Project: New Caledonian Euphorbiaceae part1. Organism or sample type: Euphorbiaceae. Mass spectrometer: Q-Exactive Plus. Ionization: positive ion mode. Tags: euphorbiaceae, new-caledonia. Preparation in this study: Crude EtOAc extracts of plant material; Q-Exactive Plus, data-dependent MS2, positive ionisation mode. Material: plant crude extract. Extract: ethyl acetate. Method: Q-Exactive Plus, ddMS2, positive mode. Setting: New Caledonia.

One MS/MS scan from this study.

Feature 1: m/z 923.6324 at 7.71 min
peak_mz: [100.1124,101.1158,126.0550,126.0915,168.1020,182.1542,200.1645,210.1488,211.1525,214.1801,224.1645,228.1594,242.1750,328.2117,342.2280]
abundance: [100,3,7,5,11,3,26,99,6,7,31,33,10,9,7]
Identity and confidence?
Low-mass fragments fit 126.0915 C7H12NO+, 126.0550 C6H8NO2+, 100.1124 C6H14N+. No formula scored well. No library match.
